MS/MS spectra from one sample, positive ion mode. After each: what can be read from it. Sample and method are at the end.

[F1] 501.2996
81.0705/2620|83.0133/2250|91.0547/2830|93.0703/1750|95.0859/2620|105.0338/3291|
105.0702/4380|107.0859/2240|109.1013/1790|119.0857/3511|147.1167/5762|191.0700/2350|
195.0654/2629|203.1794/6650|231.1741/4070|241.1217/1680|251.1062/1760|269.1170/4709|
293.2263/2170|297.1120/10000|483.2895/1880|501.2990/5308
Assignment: Losses from the precursor: H2O to 483.2895. Candidate ion formulas, none certain: C33H41O4+, score 0.89. Under C33H41O4+: fragments: 483.2895 C33H39O3+, 297.1120 C18H17O4+, 293.2263 C22H29+, 269.1170 C17H17O3+, 251.1062 C17H15O2+, 241.1217 C16H17O2+, 231.1741 C16H23O+, 203.1794 C15H23+, 195.0654 C10H11O4+, 191.0700 C11H11O3+, 147.1167 C11H15+, 119.0857 C9H11+, 109.1013 C8H13+, 107.0859 C8H11+, 105.0702 C8H9+, 105.0338 C7H5O+, 95.0859 C7H11+, 93.0703 C7H9+, 91.0547 C7H7+, 83.0133 C4H3O2+, 81.0705 C6H9+. Collision energy 27.5.

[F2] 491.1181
55.0551/390|61.0291/120|69.0342/5781 "C4H5O+"|71.0133/240|71.0498/640 "C4H7O+"|83.0497/1700 "C5H7O+"|
85.0289/640 "C4H5O2+"|111.0443/1620 "C6H7O2+"|129.0546/3560 "C6H9O3+"|137.0231/440 "C7H5O3+"|153.0180/330|165.0181/230|
189.0757/880 "C8H13O5+"|201.0542/200|229.0488/380|257.0438/310|303.0497/10000 "C15H11O7+"|304.0535/220|
315.0489/120|345.0612/190|395.0768/150|413.0858/200
Assignment: [M+H]+ of C23H22O12; a weak lead is CC(=O)OC1C(C)OC(Oc2c(-c3ccc(O)c(O)c3)oc3cc(O)cc(O)c3c2=O)C(O)C1O or something close to it. Collision energy 27.5.
Possible structures for C23H22O12 [M+H]+ (probability): 35% CC(=O)OC1C(C)OC(Oc2c(-c3ccc(O)c(O)c3)oc3cc(O)cc(O)c3c2=O)C(O)C1O; 65% something else

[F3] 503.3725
55.0551/2040 "C4H7+"|67.0550/6558 "C5H7+"|69.0706/1400 "C5H9+"|79.0549/3350 "C6H7+"|81.0705/10000 "C6H9+"|85.0653/970 "C5H9O+"|
91.0547/3320 "C7H7+"|93.0704/3521 "C7H9+"|95.0860/2881 "C7H11+"|105.0702/2220 "C8H9+"|107.0858/2610 "C8H11+"|109.1015/1591 "C8H13+"|
119.0857/1420 "C9H11+"|121.1014/1899 "C9H13+"|123.1170/1340 "C9H15+"|131.0491/2350 "C9H7O+"|131.0855/1550 "C10H11+"|133.1012/1899 "C10H13+"|
135.1170/1120 "C10H15+"|169.0860/1360 "C9H13O3+"|181.0861/1200 "C10H13O3+"|503.3721/6460 "C31H51O5+ (precursor)"
Assignment: Best ion formula, uncertain: C31H51O5+. Collision energy 27.5.

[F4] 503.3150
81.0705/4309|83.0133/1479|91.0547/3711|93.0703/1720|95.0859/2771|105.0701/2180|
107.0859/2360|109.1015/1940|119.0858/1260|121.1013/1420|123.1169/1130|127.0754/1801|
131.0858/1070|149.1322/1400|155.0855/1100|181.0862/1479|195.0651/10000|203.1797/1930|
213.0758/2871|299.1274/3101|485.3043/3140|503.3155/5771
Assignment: Losses from the precursor: H2O to 485.3043. Low-mass fragments fit 155.0855 C12H11+, 149.1322 C11H17+, 131.0858 C10H11+, 127.0754 C7H11O2+, 123.1169 C9H15+, 121.1013 C9H13+, 119.0858 C9H11+, 109.1015 C8H13+, 107.0859 C8H11+, 105.0701 C8H9+, 95.0859 C7H11+, 93.0703 C7H9+, 91.0547 C7H7+, 83.0133 C4H3O2+. Commonly read as 91.0547 (benzyl or tropylium), though other structures fit. Collision energy 27.5.

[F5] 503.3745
55.0551/1650 "C4H7+"|67.0550/6450 "C5H7+"|69.0706/1429 "C5H9+"|79.0549/3579 "C6H7+"|81.0705/10000 "C6H9+"|83.0862/750 "C6H11+"|
85.0653/1020 "C5H9O+"|91.0547/2891 "C7H7+"|93.0703/3301 "C7H9+"|95.0860/2390 "C7H11+"|105.0702/1790 "C8H9+"|107.0859/1930 "C8H11+"|
109.1014/1240 "C8H13+"|119.0857/1390 "C9H11+"|121.1012/1440 "C9H13+"|123.1170/1281 "C9H15+"|131.0855/980 "C10H11+"|133.1012/1790 "C10H13+"|
135.1169/860 "C10H15+"|147.1169/750 "C11H15+"|187.1330/790 "C10H19O3+"|503.3737/6909 "C31H51O5+ (precursor)"
Assignment: Best ion formula, uncertain: C31H51O5+. Collision energy 27.5.

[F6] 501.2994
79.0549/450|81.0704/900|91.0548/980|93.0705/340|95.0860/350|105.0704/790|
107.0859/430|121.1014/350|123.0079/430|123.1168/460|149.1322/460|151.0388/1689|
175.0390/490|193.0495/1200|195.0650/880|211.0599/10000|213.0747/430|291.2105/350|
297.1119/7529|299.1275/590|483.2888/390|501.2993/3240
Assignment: Low-mass fragments fit 151.0388 C8H7O3+, 81.0704 C6H9+. Candidate ion formulas, none certain: C25H45N2O6S+, score 0.33. Collision energy 27.5.

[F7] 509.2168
91.0547/1600 "C7H7+"|119.0496/740 "C8H7O+"|122.0363/690|129.0700/930 "C10H9+"|137.0596/10000 "C8H9O2+"|151.0752/3989 "C9H11O2+"|
161.0596/6030 "C10H9O2+"|161.0959/1429 "C11H13O+"|163.0753/720 "C10H11O2+"|175.0753/2159 "C11H11O2+"|189.0907/2839 "C12H13O2+"|195.1011/2120 "C11H15O3+"|
207.1011/2729 "C12H15O3+"|249.0914/900 "C17H13O2+"|265.0858/1270 "C17H13O3+"|277.0855/870 "C18H13O3+"|285.1123/870 "C17H17O4+"|297.1116/1870 "C18H17O4+"|
311.1273/1450 "C19H19O4+"|337.1437/1541 "C21H21O4+"|355.1543/1400 "C21H23O5+"|509.2126/980 "C29H33O8+ (precursor)"
Assignment: C29H33O8+; most likely C29H32O8 as [M+H]+. No structure assigned. Collision energy 27.5.

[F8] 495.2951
55.0551/2371 "C4H7+"|67.0550/3860 "C5H7+"|79.0549/3589 "C6H7+"|81.0341/8682 "C5H5O+"|81.0705/5078 "C6H9+"|83.0498/2050 "C5H7O+"|
83.0861/3501 "C6H11+"|85.0290/4431 "C4H5O2+"|91.0547/5791 "C7H7+"|93.0704/2910 "C7H9+"|95.0496/3911 "C6H7O+"|95.0860/1760 "C7H11+"|
105.0702/3191 "C8H9+"|119.0857/3110 "C9H11+"|129.0700/1580 "C10H9+"|131.0856/1610 "C10H11+"|147.1168/2200 "C11H15+"|157.1012/2200 "C12H13+"|
175.1117/2170 "C12H15O+"|193.1223/8359 "C12H17O2+"|211.1328/10000 "C12H19O3+"|495.2955/6841 "C27H43O8+ (precursor)"
Assignment: Best ion formula, uncertain: C27H43O8+. Collision energy 27.5.

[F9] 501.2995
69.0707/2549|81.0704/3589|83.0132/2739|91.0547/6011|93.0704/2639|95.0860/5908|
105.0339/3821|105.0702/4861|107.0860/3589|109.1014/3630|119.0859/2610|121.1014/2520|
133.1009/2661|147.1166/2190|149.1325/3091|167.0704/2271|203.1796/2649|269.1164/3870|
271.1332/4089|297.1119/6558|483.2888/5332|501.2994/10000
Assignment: Losses from the precursor: H2O to 483.2888. Candidate ion formulas, none certain: C33H41O4+, score 0.75; C25H45N2O6S+, score 0.24. Under C33H41O4+: peaks explained: 483.2888 C33H39O3+, 297.1119 C18H17O4+, 271.1332 C17H19O3+, 269.1164 C17H17O3+, 203.1796 C15H23+, 167.0704 C9H11O3+, 149.1325 C11H17+, 147.1166 C11H15+, 133.1009 C10H13+, 121.1014 C9H13+, 119.0859 C9H11+, 109.1014 C8H13+, 107.0860 C8H11+, 105.0702 C8H9+, 105.0339 C7H5O+, 95.0860 C7H11+, 93.0704 C7H9+, 91.0547 C7H7+, 83.0132 C4H3O2+, 81.0704 C6H9+, 69.0707 C5H9+. Collision energy 27.5.

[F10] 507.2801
69.0341/580 "C4H5O+"|81.0704/350|85.0290/660 "C4H5O2+"|91.0546/340|93.0704/340|95.0862/1050 "C7H11+"|
97.0288/560 "C5H5O2+"|107.0856/900 "C8H11+"|115.0392/520 "C5H7O3+"|119.0856/560 "C9H11+"|121.1015/1541 "C9H13+"|133.0496/460 "C5H9O4+"|
137.0597/1020 "C8H9O2+"|139.0390/10000 "C7H7O3+"|151.0390/620 "C8H7O3+"|163.0390/680 "C9H7O3+"|177.1638/3169 "C13H21+"|195.1747/770 "C13H23O+"|
201.1118/740 "C10H17O4+"|205.0495/450 "C11H9O4+"|213.1848/1660 "C13H25O2+"|289.0707/1360
Assignment: Best ion formula, uncertain: C24H43O11+. Collision energy 27.5.

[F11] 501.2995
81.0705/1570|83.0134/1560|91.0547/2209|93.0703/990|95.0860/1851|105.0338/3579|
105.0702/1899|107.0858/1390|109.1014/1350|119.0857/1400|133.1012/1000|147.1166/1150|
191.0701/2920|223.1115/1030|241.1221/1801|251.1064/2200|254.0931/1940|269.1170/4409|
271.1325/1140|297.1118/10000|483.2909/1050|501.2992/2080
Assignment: Candidate ion formulas, none certain: C33H41O4+, score 0.85; C25H45N2O6S+, score 0.14. Under C33H41O4+: fragment formulas: 483.2909 C33H39O3+, 297.1118 C18H17O4+, 271.1325 C17H19O3+, 269.1170 C17H17O3+, 251.1064 C17H15O2+, 241.1221 C16H17O2+, 223.1115 C16H15O+, 191.0701 C11H11O3+, 147.1166 C11H15+, 133.1012 C10H13+, 119.0857 C9H11+, 109.1014 C8H13+, 107.0858 C8H11+, 105.0702 C8H9+, 105.0338 C7H5O+, 95.0860 C7H11+, 93.0703 C7H9+, 91.0547 C7H7+, 83.0134 C4H3O2+, 81.0705 C6H9+. Collision energy 27.5.

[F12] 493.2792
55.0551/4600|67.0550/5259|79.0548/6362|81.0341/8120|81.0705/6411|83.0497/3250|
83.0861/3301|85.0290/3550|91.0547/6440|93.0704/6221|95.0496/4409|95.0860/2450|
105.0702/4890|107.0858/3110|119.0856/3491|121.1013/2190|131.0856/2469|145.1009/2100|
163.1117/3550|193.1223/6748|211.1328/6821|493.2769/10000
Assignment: Low-mass fragments fit 163.1117 C11H15O+, 145.1009 C11H13+, 131.0856 C10H11+, 121.1013 C9H13+, 119.0856 C9H11+, 107.0858 C8H11+, 105.0702 C8H9+, 95.0860 C7H11+, 95.0496 C6H7O+, 93.0704 C7H9+, 91.0547 C7H7+. Commonly read as 91.0547 (benzyl or tropylium), though other structures fit. Collision energy 27.5.

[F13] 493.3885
55.0550/1830 "C4H7+"|57.0343/780 "C3H5O+"|57.0707/4089 "C4H9+"|67.0551/5142 "C5H7+"|69.0707/1780 "C5H9+"|71.0862/2820 "C5H11+"|
79.0549/2910 "C6H7+"|81.0705/3450 "C6H9+"|83.0498/920 "C5H7O+"|83.0862/1620 "C6H11+"|85.1019/1630 "C6H13+"|91.0547/1730 "C7H7+"|
93.0704/3711 "C7H9+"|95.0860/3479 "C7H11+"|97.0653/1000 "C6H9O+"|97.1016/1490 "C7H13+"|107.0860/2529 "C8H11+"|109.1014/1670 "C8H13+"|
135.1169/4741 "C10H15+"|181.1223/1040 "C11H17O2+"|239.2372/1030 "C16H31O+"|493.3881/10000 "C30H53O5+ (precursor)"
Assignment: Best ion formula, uncertain: C30H53O5+. Collision energy 27.5.

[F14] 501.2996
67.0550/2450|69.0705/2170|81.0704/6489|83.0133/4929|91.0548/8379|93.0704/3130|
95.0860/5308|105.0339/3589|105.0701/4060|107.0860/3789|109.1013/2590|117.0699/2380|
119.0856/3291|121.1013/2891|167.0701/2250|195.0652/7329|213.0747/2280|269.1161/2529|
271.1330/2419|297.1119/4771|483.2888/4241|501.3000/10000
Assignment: Losses from the precursor: H2O to 483.2888. Low-mass fragments fit 121.1013 C9H13+, 119.0856 C9H11+, 117.0699 C9H9+, 109.1013 C8H13+, 107.0860 C8H11+, 105.0701 C8H9+, 95.0860 C7H11+, 91.0548 C7H7+. Commonly read as 91.0548 (benzyl or tropylium), though other structures fit. Collision energy 27.5.

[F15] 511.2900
55.0550/2710 "C4H7+"|67.0550/6479 "C5H7+"|69.0707/2729 "C5H9+"|71.0499/2830 "C4H7O+"|79.0549/4871 "C6H7+"|81.0341/3479 "C5H5O+"|
81.0705/10000 "C6H9+"|85.0291/2500 "C4H5O2+"|91.0547/6162 "C7H7+"|93.0704/4050 "C7H9+"|95.0497/2000 "C6H7O+"|95.0860/3020 "C7H11+"|
97.0652/2371 "C6H9O+"|105.0702/6909 "C8H9+"|107.0859/2859 "C8H11+"|119.0858/3679 "C9H11+"|131.0855/2190 "C10H11+"|133.1012/3669 "C10H13+"|
147.1168/3770 "C11H15+"|193.1222/2130 "C12H17O2+"|211.1326/2340 "C12H19O3+"|275.2006/5571 "C18H27O2+"
Assignment: Best ion formula, uncertain: C27H43O9+. Collision energy 27.5.

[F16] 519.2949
55.0551/590 "C4H7+"|67.0550/2040 "C5H7+"|69.0706/580 "C5H9+"|79.0549/970 "C6H7+"|81.0705/2050 "C6H9+"|89.0391/700 "C7H5+"|
91.0545/720 "C7H7+"|93.0704/980 "C7H9+"|95.0860/1890 "C7H11+"|107.0859/710 "C8H11+"|109.1015/980 "C8H13+"|117.0337/1910 "C8H5O+"|
121.1014/740 "C9H13+"|133.1011/650 "C10H13+"|135.1169/530 "C10H15+"|145.0284/4939 "C9H5O2+"|149.0594/690 "C9H9O2+"|177.0546/10000 "C10H9O3+"|
195.0652/1220 "C10H11O4+"|251.2006/550 "C16H27O2+"|325.2369/1750 "C19H33O4+"|519.2903/930 "C29H43O8+ (precursor)"
Assignment: Best ion formula, uncertain: C29H43O8+. Collision energy 27.5.

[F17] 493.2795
55.0550/4900 "C4H7+"|67.0550/7822 "C5H7+"|79.0548/6821 "C6H7+"|81.0341/8179 "C5H5O+"|81.0705/6162 "C6H9+"|83.0498/2859 "C5H7O+"|
83.0862/3669 "C6H11+"|91.0547/6689 "C7H7+"|93.0703/7451 "C7H9+"|95.0496/5142 "C6H7O+"|95.0860/4351 "C7H11+"|105.0702/3740 "C8H9+"|
107.0858/4131 "C8H11+"|119.0856/3911 "C9H11+"|135.1169/5020 "C10H15+"|145.1011/3540 "C11H13+"|163.1116/5742 "C11H15O+"|193.1224/4819 "C12H17O2+"|
211.1325/6079 "C12H19O3+"|227.1276/10000 "C12H19O4+"|475.2687/3811 "C27H39O7+ loss of H2O"|493.2782/9331 "C27H41O8+ (precursor)"
Assignment: Best ion formula, uncertain: C27H41O8+. Collision energy 27.5.

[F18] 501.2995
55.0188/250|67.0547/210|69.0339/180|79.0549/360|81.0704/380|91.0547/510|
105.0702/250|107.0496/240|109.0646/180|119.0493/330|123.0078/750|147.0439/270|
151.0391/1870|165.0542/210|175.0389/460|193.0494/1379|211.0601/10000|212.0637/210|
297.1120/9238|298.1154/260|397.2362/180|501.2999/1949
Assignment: Low-mass fragments fit 91.0547 C7H7+. Candidate ion formulas, none certain: C25H45N2O6S+, score 0.22. Collision energy 27.5.

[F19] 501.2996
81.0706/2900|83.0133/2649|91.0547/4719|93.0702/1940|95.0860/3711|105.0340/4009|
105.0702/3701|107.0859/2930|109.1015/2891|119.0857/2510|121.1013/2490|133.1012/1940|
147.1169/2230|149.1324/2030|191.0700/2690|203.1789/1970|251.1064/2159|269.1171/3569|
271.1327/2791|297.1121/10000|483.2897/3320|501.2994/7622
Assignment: Losses from the precursor: H2O to 483.2897. Candidate ion formulas, none certain: C33H41O4+, score 0.89; C25H45N2O6S+, score 0.10. Under C33H41O4+: fragments: 483.2897 C33H39O3+, 297.1121 C18H17O4+, 271.1327 C17H19O3+, 269.1171 C17H17O3+, 251.1064 C17H15O2+, 203.1789 C15H23+, 191.0700 C11H11O3+, 149.1324 C11H17+, 147.1169 C11H15+, 133.1012 C10H13+, 121.1013 C9H13+, 119.0857 C9H11+, 109.1015 C8H13+, 107.0859 C8H11+, 105.0702 C8H9+, 105.0340 C7H5O+, 95.0860 C7H11+, 93.0702 C7H9+, 91.0547 C7H7+, 83.0133 C4H3O2+, 81.0706 C6H9+. Collision energy 27.5.

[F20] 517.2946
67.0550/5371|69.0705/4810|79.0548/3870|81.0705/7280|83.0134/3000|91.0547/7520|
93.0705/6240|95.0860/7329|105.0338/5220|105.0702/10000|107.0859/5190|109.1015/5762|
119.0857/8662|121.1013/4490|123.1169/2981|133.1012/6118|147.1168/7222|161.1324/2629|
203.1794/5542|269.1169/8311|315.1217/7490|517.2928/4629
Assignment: Low-mass fragments fit 161.1324 C12H17+, 147.1168 C11H15+, 133.1012 C10H13+, 123.1169 C9H15+, 121.1013 C9H13+, 119.0857 C9H11+, 109.1015 C8H13+, 107.0859 C8H11+, 105.0702 C8H9+, 95.0860 C7H11+, 91.0547 C7H7+. Commonly read as 91.0547 (benzyl or tropylium), though other structures fit. Candidate ion formulas, none certain: C33H41O5+, score 0.44; C27H42N4O4P+, score 0.08. Collision energy 27.5.

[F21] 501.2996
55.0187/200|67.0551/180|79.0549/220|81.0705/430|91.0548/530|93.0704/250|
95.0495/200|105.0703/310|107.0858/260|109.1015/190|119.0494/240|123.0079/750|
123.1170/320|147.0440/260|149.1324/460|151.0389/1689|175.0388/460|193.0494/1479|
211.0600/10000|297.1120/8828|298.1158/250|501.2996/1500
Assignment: Candidate ion formulas, none certain: C25H45N2O6S+, score 0.21. Collision energy 27.5.

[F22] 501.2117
69.0341/1470 "C4H5O+"|81.0341/640 "C5H5O+"|85.0290/3369 "C4H5O2+"|97.0288/1310 "C5H5O2+"|127.0389/670 "C6H7O3+"|129.0700/700 "C10H9+"|
139.0387/1120 "C7H7O3+"|185.0960/940 "C13H13O+"|205.0644/710 "C15H9O+"|219.0800/850 "C16H11O+"|237.0901/820|247.0753/850 "C17H11O2+"|
247.1114/1300 "C18H15O+"|251.0707/720 "C16H11O3+"|261.0902/840 "C18H13O2+"|265.0862/2070 "C17H13O3+"|275.1060/1851 "C19H15O2+"|277.0861/760 "C18H13O3+"|
279.1377/870 "C19H19O2+"|283.0968/650 "C17H15O4+"|307.1324/4771 "C20H19O3+"|339.1588/10000 "C21H23O4+"
Assignment: Best ion formula, uncertain: C27H33O9+. Collision energy 27.5.

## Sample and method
Source given for the study: Morella rubra
MS platform: Q Exactive
Dataset: Reference metabolome of Morella rubra, several tissues, redundant spectra removed
